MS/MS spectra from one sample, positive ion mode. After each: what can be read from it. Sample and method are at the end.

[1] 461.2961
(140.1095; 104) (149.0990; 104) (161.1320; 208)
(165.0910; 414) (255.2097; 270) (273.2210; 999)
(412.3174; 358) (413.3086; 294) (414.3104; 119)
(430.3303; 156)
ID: Small ions: 165.0910 C10H13O2+, 161.1320 C12H17+. Elutes at 3.9 min.

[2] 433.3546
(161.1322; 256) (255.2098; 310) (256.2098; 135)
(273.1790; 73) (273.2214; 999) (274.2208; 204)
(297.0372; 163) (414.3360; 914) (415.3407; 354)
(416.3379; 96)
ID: Small ions: 161.1322 C12H17+. Elutes at 3.7 min.

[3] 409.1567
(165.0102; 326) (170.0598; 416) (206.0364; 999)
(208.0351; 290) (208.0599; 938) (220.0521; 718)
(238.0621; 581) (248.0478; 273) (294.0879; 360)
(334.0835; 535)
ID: Tentatively amlodipine, CCOC(=O)C1=C(COCCN)NC(C)=C(C(=O)OC)C1c1ccccc1Cl (C20H25ClN2O5, [M+H]+). Elutes at 3.9 min.
Chance of each structure for C20H25ClN2O5 [M+H]+: amlodipine, CCOC(=O)C1=C(COCCN)NC(C)=C(C(=O)OC)C1c1ccccc1Cl 61%; not listed 39%
Peak assignments: 165.0102 = C9H6ClO+; 170.0598 = C11H8NO+; 206.0364 = C11H9ClNO+; 208.0599 = C10H10NO4+; 220.0521 = C12H11ClNO+ (C8H15NO4 lost); 238.0621 = C12H13ClNO2+ (C8H13NO3 lost); 248.0478 = C13H11ClNO2+ (C7H15NO3 lost); 294.0879 = C15H17ClNO3+ (C5H9NO2 lost); 334.0835 = C17H17ClNO4+ (C3H9NO lost)

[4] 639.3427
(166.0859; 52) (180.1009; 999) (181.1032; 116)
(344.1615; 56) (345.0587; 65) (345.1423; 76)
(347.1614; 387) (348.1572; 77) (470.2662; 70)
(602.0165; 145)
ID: C34H47N4O8+; most likely C34H46N4O8 as [M+H]+. No structure assigned. Elutes at 4.3 min.
Peak assignments: 166.0859 = C9H12NO2+; 180.1009 = C10H14NO2+; 345.0587 = C17H13O8+; 345.1423 = C18H21N2O5+; 347.1614 = C21H21N3O2+•

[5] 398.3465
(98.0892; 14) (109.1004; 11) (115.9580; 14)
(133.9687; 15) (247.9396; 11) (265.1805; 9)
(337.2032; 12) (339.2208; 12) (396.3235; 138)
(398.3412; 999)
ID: Tentative composition C27H44NO+. A better scan would help confirm this. Elutes at 4.5 min.

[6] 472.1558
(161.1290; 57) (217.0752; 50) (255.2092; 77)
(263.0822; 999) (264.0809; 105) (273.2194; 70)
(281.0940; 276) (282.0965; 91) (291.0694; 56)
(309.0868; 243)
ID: C26H22N3O6+; most likely C26H21N3O6 as [M+H]+. No structure assigned. Elutes at 4.5 min.
Chance of each structure for C26H21N3O6 [M+H]+: O=C(NC(Cc1ccc(O)cc1)C(=O)O)c1cc2c([nH]c3ccccc32)c(-c2ccc(CO)o2)n1 (in silico) 21%; not listed 79%
Peak assignments: 217.0752 = C15H9N2+; 263.0822 = C16H11N2O2+; 281.0940 = C19H11N3+•; 309.0868 = C17H13N2O4+ (C9H9NO2 lost)

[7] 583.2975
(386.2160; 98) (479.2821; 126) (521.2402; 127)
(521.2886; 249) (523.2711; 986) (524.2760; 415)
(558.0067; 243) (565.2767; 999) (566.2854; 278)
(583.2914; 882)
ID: Neutral losses: C2H4O2 to 523.2711. Elutes at 4.7 min.

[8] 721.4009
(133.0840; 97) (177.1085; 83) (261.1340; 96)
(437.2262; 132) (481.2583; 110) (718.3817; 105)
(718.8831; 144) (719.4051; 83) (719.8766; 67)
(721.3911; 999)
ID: No confident match or formula. Elutes at 3.1 min.

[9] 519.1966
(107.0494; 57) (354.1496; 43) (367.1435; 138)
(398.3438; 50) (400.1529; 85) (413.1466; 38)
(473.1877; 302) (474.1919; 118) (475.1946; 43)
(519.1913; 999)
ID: Neutral losses: CH2O2 to 473.1877. Small ions: 107.0494 C7H7O+. Elutes at 3.7 min.

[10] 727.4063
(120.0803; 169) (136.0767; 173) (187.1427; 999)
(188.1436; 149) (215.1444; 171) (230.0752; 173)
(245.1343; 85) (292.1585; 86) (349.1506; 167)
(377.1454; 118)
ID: Small ions: 120.0803 C8H10N+. Possible markers: 120.0803 (phenylalanine immonium). Elutes at 2.8 min.

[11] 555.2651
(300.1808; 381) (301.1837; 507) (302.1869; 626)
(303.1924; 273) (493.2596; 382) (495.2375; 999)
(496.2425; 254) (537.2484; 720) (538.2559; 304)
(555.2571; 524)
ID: Neutral losses: H2O to 537.2484, C2H4O2 to 495.2375. Elutes at 4.1 min.

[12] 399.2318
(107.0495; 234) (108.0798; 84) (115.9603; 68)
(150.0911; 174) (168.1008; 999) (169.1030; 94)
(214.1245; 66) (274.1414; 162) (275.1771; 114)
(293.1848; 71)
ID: C23H31N2O4+; most likely C23H30N2O4 as [M+H]+. No structure assigned. A better scan would help confirm this. Elutes at 4.2 min.
Peak assignments: 107.0495 = C7H7O+; 108.0798 = C7H10N+; 150.0911 = C9H12NO+; 168.1008 = C9H14NO2+; 293.1848 = C16H25N2O3+ (C7H6O lost)

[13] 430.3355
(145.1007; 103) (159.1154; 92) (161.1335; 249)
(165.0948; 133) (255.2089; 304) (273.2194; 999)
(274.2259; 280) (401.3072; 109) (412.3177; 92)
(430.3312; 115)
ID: Ion formula C27H44NO3+; adduct and structure open. Elutes at 2.9 min.

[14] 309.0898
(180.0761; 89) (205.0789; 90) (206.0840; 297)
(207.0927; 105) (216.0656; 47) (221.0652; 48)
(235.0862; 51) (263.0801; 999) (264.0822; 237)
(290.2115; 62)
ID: Tentative composition C17H13N2O4+. This spectrum alone may not be enough to confirm it. Elutes at 3.5 min.
Chance of each structure for C17H12N2O4 [M+H]+: Flazin, O=C(O)c1cc2c([nH]c3ccccc32)c(-c2ccc(CO)o2)n1 23%; Chaetominedione, O=c1[nH]c(=O)c(-c2ccc(CO)o2)c2[nH]c3ccccc3cc1-2 4%; not listed 73%
Peak assignments: 206.0840 = C14H10N2+•; 216.0656 = C12H10NO3+ (C5H3NO lost); 235.0862 = C15H11N2O+ (C2H2O3 lost); 263.0801 = C16H11N2O2+ (CH2O2 lost)

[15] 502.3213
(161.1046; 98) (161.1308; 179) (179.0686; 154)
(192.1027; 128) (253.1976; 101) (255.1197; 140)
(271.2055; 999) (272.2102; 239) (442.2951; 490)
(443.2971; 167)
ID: Neutral losses: C2H4O2 to 442.2951. Elutes at 4.9 min.

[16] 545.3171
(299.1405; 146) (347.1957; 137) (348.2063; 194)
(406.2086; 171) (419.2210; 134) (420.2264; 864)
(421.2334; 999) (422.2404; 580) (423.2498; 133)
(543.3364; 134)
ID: Tentative composition C32H41N4O4+. Elutes at 4.8 min.
Peak assignments: 299.1405 = C20H17N3+•; 347.1957 = C19H27N2O4+ (C13H14N2 lost); 348.2063 = C22H26N3O+ (C10H15NO3 lost); 419.2210 = C27H31O4+ (C5H10N4 lost); 420.2264 = C25H30N3O3+ (C7H11NO lost); 421.2334 = C25H31N3O3+•; 423.2498 = C25H33N3O3+•

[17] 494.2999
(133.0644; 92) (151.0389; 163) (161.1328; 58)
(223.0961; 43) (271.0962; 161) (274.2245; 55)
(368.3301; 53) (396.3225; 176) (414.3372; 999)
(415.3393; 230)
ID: Neutral losses: SO3 to 414.3372. Small ions: 161.1328 C12H17+. Elutes at 3.9 min.

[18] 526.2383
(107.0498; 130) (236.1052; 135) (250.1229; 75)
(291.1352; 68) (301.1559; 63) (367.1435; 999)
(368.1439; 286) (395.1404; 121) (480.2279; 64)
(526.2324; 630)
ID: Tentative composition C28H33FN3O6+. Elutes at 3.8 min.
Peak assignments: 291.1352 = C12H20FN2O5+; 301.1559 = C14H22FN2O4+; 367.1435 = C21H20FN2O3+ (C7H13NO3 lost); 395.1404 = C22H20FN2O4+ (C6H13NO2 lost); 480.2279 = C27H31FN3O4+ (CH2O2 lost); 526.2324 = precursor

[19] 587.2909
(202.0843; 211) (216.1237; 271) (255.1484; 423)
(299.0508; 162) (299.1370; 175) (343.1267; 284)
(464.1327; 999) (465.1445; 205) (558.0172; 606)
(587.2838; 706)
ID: Tentative composition C33H39N4O6+. This spectrum alone may not be enough to confirm it. Elutes at 5.0 min.

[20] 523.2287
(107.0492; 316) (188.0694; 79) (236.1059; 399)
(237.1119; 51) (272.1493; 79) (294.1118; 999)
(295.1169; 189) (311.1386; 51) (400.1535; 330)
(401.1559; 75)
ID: Tentative composition C32H31N2O5+. Elutes at 3.4 min.
Peak assignments: 107.0492 = C7H7O+; 188.0694 = C11H10NO2+; 236.1059 = C16H14NO+; 294.1118 = C18H16NO3+; 311.1386 = C18H19N2O3+; 400.1535 = C25H22NO4+ (C7H9NO lost)

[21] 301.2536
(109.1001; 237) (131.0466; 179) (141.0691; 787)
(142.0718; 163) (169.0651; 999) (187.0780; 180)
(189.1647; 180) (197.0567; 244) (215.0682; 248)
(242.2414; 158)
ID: Tentative composition C21H33O+. A better scan would help confirm this. Much of the strong signal is not assigned to this ion. Elutes at 5.0 min.

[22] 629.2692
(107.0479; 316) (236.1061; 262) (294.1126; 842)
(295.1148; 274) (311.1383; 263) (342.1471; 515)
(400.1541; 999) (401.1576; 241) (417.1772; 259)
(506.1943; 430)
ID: Tentative composition C39H37N2O6+. Elutes at 3.7 min.
Peak assignments: 107.0479 = C7H7O+; 236.1061 = C16H14NO+; 294.1126 = C18H16NO3+; 311.1383 = C18H19N2O3+; 342.1471 = C23H20NO2+; 400.1541 = C25H22NO4+; 506.1943 = C32H28NO5+ (C7H9NO lost)

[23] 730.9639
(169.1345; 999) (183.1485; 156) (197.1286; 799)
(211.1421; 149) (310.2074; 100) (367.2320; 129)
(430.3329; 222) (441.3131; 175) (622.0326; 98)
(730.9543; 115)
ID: No confident match or formula. Elutes at 3.4 min.

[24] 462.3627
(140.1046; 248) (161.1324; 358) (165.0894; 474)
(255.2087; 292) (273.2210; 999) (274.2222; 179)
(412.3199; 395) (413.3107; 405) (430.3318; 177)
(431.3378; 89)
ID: Tentative composition C28H48NO4+. A better scan would help confirm this. Elutes at 4.0 min.
Peak assignments: 161.1324 = C12H17+; 273.2210 = C19H29O+ (C9H19NO3 lost); 412.3199 = C27H42NO2+ (CH6O2 lost); 430.3318 = C27H44NO3+ (CH4O lost)

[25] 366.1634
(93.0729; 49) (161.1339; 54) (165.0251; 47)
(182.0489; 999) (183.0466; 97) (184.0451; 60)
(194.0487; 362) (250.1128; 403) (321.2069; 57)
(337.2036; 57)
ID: C16H24N5O3S+; most likely C16H23N5O3S as [M+H]+. No structure assigned. Elutes at 4.3 min.
Chance of each structure for C16H23N5O3S [M+H]+: CSc1nc(NCC=C(C)C)c2ncn(C3CC(O)C(CO)O3)c2n1 (in silico) 19%; not listed 81%
Peak assignments: 182.0489 = C6H8N5S+ (C10H16O3 lost); 183.0466 = C9H11O2S+ (C7H13N5O lost); 184.0451 = C5H6N5O3+ (C11H18S lost); 194.0487 = C7H8N5S+ (C9H16O3 lost); 250.1128 = C13H18N2OS+•

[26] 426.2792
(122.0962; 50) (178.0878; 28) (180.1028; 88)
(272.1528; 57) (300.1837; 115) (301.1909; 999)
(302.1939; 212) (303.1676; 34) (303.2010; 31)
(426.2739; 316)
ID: Tentative composition C25H36N3O3+. Elutes at 3.8 min.
Peak assignments: 122.0962 = C8H12N+; 300.1837 = C18H24N2O2+•; 301.1909 = C18H25N2O2+ (C7H11NO lost); 426.2739 = precursor

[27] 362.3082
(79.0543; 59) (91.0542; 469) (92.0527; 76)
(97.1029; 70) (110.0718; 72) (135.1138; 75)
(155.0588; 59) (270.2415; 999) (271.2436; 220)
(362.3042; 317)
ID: Ion formula C23H40NO2+; adduct and structure open. A better scan would help confirm this. Elutes at 5.1 min.
Peak assignments: 79.0543 = C6H7+; 91.0542 = C7H7+; 270.2415 = C16H32NO2+ (C7H8 lost); 362.3042 = precursor

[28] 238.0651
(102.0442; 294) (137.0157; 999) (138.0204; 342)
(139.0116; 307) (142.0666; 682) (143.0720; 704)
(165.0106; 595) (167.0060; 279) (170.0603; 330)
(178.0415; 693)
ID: Tentative composition C12H13ClNO2+. This spectrum alone may not be enough to confirm it. Elutes at 3.9 min.
Peak assignments: 137.0157 = C8H6Cl+ (C4H7NO2 lost); 143.0720 = C10H9N+•; 165.0106 = C9H6ClO+ (C3H7NO lost); 170.0603 = C11H8NO+ (CH5ClO lost); 178.0415 = C10H9ClN+ (C2H4O2 lost)

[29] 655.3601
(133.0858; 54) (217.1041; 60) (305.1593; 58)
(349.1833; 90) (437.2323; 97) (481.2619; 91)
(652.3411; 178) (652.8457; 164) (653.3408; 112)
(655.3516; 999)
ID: Small ions: 133.0858 C6H13O3+. Possible markers: 133.0858 (polyethylene glycol unit). Elutes at 2.9 min.

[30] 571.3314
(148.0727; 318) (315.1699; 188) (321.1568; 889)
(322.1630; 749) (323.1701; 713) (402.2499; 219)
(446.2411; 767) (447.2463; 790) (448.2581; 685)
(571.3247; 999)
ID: Tentative composition C32H44N4NaO4+. Elutes at 4.1 min.
Peak assignments: 148.0727 = C7H11NNaO+; 321.1568 = C18H22N2NaO2+; 323.1701 = C15H23N4O4+; 402.2499 = C24H33N3NaO+ (C8H11NO3 lost); 447.2463 = C25H34N3NaO3+•; 571.3247 = precursor

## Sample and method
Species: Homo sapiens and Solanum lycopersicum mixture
Mass spectrometer: maXis
Serum percent: 0
Material: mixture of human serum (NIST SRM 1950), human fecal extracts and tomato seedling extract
Extract: 70/30 methanol/water, SPE Oasis HLB
Data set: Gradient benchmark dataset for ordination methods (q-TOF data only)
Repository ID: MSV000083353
